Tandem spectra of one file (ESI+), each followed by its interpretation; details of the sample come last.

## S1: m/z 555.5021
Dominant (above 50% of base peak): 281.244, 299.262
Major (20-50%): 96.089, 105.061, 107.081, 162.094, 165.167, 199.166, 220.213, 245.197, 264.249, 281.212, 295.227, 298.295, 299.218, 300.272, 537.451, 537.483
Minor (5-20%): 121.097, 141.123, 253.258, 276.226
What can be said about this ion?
Tentative composition C34H67O5+. This scan alone may not settle the call. Much of the strong signal is not assigned to this ion. tR 563 s.

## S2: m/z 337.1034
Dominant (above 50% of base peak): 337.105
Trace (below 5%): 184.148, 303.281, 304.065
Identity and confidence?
The ion is C18H18NaO5+. Another ion of the same compound would help confirm this. tR 566 s.

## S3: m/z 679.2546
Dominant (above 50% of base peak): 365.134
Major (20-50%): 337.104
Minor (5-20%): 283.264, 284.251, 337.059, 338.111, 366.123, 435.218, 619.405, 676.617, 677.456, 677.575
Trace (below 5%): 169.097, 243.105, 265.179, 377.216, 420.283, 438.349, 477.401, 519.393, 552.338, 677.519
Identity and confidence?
Ranked ion formulas (unconfirmed): C31H44NaO15+ (70% of fragment height). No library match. tR 567 s.

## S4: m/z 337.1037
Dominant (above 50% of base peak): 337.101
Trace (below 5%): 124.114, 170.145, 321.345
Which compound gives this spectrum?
The ion is C18H18NaO5+. Another ion of the same compound would help confirm this. tR 568 s.

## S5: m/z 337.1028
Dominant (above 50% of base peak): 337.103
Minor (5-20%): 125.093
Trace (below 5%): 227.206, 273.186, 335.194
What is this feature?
The ion is C18H18NaO5+. Another ion of the same compound would help confirm this. tR 572 s.

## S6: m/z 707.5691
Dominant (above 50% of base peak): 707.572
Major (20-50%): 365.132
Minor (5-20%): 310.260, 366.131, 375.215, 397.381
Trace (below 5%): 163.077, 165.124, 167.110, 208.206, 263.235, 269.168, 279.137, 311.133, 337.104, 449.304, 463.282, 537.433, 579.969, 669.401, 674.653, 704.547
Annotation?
Ranked ion formulas (unconfirmed): C38H80N2O7P+ (79% of fragment height). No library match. tR 586 s.

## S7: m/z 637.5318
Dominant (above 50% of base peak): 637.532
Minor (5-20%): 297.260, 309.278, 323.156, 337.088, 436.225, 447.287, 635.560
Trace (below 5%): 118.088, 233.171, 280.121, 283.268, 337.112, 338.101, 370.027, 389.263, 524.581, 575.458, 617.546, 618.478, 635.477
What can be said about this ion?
Tentative composition C39H71O6+. The selected precursor is its M+2 isotope peak. tR 587 s.

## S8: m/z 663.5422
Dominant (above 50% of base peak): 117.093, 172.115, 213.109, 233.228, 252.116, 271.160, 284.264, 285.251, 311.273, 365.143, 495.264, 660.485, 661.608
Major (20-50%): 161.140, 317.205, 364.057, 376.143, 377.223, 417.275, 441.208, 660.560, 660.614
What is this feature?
Fragments with one fitting formula: 161.140 C6H17N4O+, 117.093 C6H13O2+. No formula scored well. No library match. tR 589 s.

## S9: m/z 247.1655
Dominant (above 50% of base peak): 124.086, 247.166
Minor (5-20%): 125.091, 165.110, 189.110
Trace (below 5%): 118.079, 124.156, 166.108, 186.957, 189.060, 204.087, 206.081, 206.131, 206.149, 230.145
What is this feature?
The ion is C12H19N6+. This scan alone may not settle the call. tR 596 s.
Fragment ions: 124.086 C6H10N3+; 247.166 C12H19N6+ (precursor)

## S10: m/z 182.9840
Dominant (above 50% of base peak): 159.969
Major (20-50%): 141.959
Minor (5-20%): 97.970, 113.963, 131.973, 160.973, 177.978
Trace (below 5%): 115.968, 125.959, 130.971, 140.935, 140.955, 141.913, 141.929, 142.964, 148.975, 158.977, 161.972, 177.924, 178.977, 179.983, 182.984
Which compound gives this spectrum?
Reads as inorganic or metal-containing ion. tR 599 s.

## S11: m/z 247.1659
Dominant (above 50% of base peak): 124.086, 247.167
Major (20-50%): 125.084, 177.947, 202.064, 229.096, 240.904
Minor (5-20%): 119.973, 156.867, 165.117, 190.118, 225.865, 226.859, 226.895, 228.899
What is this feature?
The ion is C12H19N6+. This scan alone may not settle the call. tR 599 s.

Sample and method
Sample origin: Homo sapiens
Acquired on: maXis
Method: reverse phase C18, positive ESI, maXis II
Treatment: decomposition of donor body outdoors
Clinical group: deceased
Material: skin swab
Extract: 80% methanol
Project: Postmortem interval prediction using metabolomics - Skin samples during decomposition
